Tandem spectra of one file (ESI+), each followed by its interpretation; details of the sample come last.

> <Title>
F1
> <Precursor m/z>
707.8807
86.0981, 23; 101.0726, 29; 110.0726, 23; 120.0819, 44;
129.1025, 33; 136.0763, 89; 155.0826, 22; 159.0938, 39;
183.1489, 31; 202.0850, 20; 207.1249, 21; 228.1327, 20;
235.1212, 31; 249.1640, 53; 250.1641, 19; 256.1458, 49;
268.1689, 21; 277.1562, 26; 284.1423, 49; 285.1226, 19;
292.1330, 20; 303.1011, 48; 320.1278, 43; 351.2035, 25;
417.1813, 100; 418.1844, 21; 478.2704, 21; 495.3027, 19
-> Fragments with one fitting formula: 136.0763 C8H10NO+. Possible markers: 136.0763 (tyrosine immonium). It comes off at 4.2 min.

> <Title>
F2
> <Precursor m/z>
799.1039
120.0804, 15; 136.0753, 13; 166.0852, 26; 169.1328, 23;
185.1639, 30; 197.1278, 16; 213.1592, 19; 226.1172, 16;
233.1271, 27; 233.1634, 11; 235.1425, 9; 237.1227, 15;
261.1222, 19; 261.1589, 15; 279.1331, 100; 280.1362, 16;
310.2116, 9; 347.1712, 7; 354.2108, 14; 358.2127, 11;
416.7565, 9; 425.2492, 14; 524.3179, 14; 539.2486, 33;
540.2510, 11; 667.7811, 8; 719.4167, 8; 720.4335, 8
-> No annotation. It comes off at 3.7 min.

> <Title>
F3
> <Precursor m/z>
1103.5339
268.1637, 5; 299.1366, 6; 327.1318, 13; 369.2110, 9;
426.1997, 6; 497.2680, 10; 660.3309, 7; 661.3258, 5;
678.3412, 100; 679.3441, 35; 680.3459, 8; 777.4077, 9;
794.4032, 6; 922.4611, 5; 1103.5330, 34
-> Ion formula probably C54H75N10O15+. Estimated probability 0.66. It comes off at 3.6 min.
Peak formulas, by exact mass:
268.1637 C9H18N9O+
299.1366 C13H15N8O+
327.1318 C14H15N8O2+
1103.5330 precursor

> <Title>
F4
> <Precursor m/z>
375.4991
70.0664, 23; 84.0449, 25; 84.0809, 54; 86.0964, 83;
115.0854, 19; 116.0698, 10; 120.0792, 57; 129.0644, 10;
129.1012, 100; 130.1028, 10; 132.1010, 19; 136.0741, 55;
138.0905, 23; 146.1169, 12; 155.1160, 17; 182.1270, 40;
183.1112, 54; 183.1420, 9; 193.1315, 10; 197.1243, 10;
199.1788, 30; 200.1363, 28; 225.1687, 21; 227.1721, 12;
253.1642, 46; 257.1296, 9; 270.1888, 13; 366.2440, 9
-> Fragments with one fitting formula: 86.0964 C5H12N+, 84.0809 C5H10N+, 84.0449 C4H6NO+. Possible markers: 84.0809 (lysine or pipecolate immonium), 84.0449 (glutamate or glutamine fragment). It comes off at 3.2 min.

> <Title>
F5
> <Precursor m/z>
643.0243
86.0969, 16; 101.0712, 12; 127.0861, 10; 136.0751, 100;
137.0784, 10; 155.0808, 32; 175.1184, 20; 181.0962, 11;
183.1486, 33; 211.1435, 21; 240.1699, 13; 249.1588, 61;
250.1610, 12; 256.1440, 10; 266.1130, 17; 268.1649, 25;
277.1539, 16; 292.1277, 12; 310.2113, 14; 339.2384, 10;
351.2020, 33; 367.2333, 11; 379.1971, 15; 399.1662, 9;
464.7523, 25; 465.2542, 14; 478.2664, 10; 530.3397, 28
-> Fragments with one fitting formula: 101.0712 C4H9N2O+, 86.0969 C5H12N+. Possible markers: 86.0969 (leucine or isoleucine immonium). It comes off at 3.7 min.

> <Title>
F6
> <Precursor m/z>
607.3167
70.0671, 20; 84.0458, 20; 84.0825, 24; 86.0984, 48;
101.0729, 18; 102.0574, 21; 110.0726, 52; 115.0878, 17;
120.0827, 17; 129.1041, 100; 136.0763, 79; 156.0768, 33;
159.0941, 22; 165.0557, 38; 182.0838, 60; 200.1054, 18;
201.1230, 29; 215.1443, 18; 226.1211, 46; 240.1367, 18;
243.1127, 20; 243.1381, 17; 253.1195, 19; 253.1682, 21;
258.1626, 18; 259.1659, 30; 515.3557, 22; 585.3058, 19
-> Fragments with one fitting formula: 156.0768 C6H10N3O2+, 136.0763 C8H10NO+. Possible markers: 136.0763 (tyrosine immonium). It comes off at 3.4 min.

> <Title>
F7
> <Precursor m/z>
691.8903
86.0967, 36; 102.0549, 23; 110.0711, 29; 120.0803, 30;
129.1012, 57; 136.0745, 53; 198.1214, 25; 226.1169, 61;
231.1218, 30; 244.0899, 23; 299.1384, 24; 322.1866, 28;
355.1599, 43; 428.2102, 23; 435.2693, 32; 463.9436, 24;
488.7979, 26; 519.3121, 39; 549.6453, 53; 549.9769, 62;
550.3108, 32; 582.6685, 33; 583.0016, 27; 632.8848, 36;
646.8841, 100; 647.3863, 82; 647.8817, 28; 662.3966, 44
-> Fragments with one fitting formula: 110.0711 C5H8N3+, 102.0549 C4H8NO2+, 86.0967 C5H12N+. Possible markers: 110.0711 (histidine immonium), 86.0967 (leucine or isoleucine immonium). It comes off at 3.6 min.

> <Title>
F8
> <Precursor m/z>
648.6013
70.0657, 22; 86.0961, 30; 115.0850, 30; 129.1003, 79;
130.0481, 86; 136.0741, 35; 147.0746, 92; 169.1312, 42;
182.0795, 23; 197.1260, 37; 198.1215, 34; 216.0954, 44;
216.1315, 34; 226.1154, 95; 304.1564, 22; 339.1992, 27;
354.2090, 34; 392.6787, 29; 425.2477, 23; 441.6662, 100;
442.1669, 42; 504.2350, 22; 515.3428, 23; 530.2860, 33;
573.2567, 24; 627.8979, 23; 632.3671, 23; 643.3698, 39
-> Fragments with one fitting formula: 86.0961 C5H12N+, 70.0657 C4H8N+. Possible markers: 86.0961 (leucine or isoleucine immonium), 70.0657 (proline immonium). It comes off at 3.2 min.

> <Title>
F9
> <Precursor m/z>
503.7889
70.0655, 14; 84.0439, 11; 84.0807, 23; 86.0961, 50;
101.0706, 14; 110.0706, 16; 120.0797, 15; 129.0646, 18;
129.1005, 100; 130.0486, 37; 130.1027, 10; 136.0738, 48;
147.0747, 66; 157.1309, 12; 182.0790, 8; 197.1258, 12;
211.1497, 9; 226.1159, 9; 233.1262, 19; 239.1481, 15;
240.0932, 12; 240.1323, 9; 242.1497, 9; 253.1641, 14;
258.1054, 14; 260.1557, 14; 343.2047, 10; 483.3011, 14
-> Fragments with one fitting formula: 110.0706 C5H8N3+, 101.0706 C4H9N2O+, 86.0961 C5H12N+, 84.0807 C5H10N+, 84.0439 C4H6NO+, 70.0655 C4H8N+. Possible markers: 110.0706 (histidine immonium), 86.0961 (leucine or isoleucine immonium), 84.0807 (lysine or pipecolate immonium). It comes off at 3.1 min.

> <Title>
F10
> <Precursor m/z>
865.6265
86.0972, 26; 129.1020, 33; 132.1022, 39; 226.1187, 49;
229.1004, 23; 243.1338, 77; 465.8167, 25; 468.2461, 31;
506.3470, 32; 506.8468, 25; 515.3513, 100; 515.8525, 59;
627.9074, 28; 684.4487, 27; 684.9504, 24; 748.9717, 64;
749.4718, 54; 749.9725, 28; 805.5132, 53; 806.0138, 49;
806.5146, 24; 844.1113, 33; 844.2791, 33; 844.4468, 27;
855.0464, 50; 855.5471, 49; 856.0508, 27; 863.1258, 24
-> Fragments with one fitting formula: 132.1022 C6H14NO2+. It comes off at 3.5 min.

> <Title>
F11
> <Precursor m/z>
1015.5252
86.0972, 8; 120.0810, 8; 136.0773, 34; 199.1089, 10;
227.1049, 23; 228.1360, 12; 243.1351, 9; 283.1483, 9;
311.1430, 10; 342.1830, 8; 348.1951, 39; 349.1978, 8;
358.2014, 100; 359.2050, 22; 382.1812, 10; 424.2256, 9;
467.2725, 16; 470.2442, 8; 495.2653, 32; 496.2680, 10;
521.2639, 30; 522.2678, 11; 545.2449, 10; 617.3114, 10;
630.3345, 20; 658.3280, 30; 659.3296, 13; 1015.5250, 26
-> No confident match or formula. It comes off at 4.2 min.

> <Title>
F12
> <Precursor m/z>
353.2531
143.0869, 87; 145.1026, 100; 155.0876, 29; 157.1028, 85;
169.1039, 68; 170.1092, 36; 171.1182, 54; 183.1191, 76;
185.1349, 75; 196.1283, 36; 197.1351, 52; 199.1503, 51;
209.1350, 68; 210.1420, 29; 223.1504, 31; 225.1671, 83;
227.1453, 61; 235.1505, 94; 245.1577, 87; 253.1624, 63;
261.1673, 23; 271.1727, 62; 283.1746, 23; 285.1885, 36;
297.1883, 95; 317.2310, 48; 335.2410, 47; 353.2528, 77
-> Mass differences fit 2 H2O to 317.2310. It comes off at 4.9 min.

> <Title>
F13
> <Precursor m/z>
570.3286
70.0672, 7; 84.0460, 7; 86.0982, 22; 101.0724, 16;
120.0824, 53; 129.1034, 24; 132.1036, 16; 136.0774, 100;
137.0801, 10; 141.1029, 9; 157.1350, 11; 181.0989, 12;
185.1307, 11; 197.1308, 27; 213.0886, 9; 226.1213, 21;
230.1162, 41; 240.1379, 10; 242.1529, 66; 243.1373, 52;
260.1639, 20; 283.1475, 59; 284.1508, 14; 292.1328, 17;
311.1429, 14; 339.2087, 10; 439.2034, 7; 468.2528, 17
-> Ion formula probably C30H44N5O6+. It comes off at 3.4 min.

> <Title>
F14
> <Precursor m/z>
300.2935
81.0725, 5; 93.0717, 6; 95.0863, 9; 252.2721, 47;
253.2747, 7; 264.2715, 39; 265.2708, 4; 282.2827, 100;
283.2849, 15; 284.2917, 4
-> Mass differences fit H2O to 282.2827, 2 H2O to 264.2715. It comes off at 6.1 min.

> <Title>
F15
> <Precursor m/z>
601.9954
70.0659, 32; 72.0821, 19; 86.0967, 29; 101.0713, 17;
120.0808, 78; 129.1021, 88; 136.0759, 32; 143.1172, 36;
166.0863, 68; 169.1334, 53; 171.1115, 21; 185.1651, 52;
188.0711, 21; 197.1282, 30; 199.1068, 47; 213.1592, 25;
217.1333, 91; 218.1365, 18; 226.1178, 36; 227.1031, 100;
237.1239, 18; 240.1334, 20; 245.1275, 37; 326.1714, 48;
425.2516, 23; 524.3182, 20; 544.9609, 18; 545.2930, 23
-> Fragments with one fitting formula: 169.1334 C9H17N2O+, 136.0759 C8H10NO+, 101.0713 C4H9N2O+, 86.0967 C5H12N+. Possible markers: 136.0759 (tyrosine immonium), 86.0967 (leucine or isoleucine immonium). It comes off at 3.7 min.

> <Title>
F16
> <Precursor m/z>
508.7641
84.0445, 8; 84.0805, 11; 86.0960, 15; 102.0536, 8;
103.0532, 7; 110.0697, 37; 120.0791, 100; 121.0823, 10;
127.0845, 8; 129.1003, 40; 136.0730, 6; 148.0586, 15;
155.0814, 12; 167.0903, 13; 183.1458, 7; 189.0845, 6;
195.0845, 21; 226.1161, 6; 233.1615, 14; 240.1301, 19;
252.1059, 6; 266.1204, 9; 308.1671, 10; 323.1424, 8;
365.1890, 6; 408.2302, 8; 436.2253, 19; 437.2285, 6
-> Fragments with one fitting formula: 155.0814 C7H11N2O2+, 86.0960 C5H12N+, 84.0805 C5H10N+, 84.0445 C4H6NO+. Possible markers: 86.0960 (leucine or isoleucine immonium). It comes off at 3.2 min.

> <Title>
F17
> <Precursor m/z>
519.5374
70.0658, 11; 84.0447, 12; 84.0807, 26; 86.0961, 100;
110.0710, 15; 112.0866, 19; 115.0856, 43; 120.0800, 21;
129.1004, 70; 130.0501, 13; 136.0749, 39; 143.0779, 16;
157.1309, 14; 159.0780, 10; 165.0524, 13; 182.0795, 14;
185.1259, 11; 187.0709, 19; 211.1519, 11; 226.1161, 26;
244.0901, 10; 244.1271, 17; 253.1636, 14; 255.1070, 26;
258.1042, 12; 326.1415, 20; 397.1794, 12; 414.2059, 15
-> Fragments with one fitting formula: 130.0501 C5H8NO3+, 112.0866 C5H10N3+, 110.0710 C5H8N3+, 86.0961 C5H12N+, 84.0807 C5H10N+, 84.0447 C4H6NO+. Possible markers: 86.0961 (leucine or isoleucine immonium), 84.0807 (lysine or pipecolate immonium). It comes off at 3.1 min.

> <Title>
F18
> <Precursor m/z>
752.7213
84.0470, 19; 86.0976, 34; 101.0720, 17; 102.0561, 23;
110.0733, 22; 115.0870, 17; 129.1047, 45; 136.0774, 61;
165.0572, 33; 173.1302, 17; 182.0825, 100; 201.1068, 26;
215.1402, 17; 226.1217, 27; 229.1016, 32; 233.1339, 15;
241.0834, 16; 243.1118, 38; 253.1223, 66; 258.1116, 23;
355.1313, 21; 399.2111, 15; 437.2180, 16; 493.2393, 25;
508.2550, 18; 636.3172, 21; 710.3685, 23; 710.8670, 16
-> Fragments with one fitting formula: 115.0870 C5H11N2O+. It comes off at 3.4 min.

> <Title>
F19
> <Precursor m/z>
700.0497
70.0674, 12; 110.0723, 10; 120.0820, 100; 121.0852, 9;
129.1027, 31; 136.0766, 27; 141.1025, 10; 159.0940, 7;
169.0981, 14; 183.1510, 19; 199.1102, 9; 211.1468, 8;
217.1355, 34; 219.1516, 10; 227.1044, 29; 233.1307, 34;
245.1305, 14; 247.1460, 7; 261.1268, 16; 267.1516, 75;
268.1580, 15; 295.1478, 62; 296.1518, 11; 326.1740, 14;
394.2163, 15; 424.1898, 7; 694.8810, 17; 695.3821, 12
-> Fragments with one fitting formula: 141.1025 C7H13N2O+. It comes off at 4.2 min.

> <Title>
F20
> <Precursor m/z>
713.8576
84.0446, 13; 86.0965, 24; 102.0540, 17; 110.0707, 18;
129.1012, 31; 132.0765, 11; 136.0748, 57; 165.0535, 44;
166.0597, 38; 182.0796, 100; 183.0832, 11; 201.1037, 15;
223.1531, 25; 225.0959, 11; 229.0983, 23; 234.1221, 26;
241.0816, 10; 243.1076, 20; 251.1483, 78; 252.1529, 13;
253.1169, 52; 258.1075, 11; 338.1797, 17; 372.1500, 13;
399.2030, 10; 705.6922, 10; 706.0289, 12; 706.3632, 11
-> Fragments with one fitting formula: 110.0707 C5H8N3+, 86.0965 C5H12N+, 84.0446 C4H6NO+. Possible markers: 110.0707 (histidine immonium), 86.0965 (leucine or isoleucine immonium). It comes off at 3.2 min.

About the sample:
Organism: Mus musculus
Instrument: impact
Method: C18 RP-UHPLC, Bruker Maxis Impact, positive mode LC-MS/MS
